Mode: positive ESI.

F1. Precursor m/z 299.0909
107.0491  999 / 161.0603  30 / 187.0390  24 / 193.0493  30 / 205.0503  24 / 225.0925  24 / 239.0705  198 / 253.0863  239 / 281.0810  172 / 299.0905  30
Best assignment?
Losses from the precursor: H2O to 281.0810, CH2O2 to 253.0863, C2H4O2 to 239.0705. Ion C17H15O5+, likely [M+H]+ of C17H14O5; structure open. It comes off at 209 s.
Structure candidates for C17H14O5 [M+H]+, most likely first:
  O=C1C=C(c2ccc(O)cc2O)C(Cc2ccc(O)cc2)O1 (0.49)
  O=C(O)C=C1c2ccc(O)cc2OC1Cc1ccc(O)cc1 (0.04)
  O=C1OC(Cc2ccc(O)cc2)C(c2ccc(O)cc2)=C1O (0.03)
  other (0.44)

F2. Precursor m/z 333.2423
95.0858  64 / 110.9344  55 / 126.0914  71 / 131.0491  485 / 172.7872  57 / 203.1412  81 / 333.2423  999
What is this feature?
Ion C21H33O3+, likely [M+H]+ of C21H32O3; structure open. It comes off at 210 s.
Structure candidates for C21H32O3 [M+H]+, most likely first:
  oxymetholone, CC12CC(=CO)C(=O)CC1CCC1C2CCC2(C)C1CCC2(C)O (0.15)
  5-(4-hexoxyphenyl)-3-pentyloxolan-2-one, CCCCCCOc1ccc(C2CC(CCCCC)C(=O)O2)cc1 (0.04)
  other (0.81)

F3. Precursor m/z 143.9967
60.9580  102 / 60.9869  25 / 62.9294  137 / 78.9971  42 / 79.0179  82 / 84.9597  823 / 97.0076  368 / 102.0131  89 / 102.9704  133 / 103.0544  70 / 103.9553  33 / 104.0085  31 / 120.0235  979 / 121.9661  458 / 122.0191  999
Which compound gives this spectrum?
By mass alone: 79.0179 C5H3O+. It comes off at 208 s.

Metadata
Sample origin: Rattus
MS platform: Q Exactive
Preparation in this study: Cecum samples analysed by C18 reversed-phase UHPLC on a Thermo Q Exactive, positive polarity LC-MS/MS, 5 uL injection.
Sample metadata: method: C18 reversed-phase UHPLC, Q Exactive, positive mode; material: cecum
Title: SEED - Rat Cecum
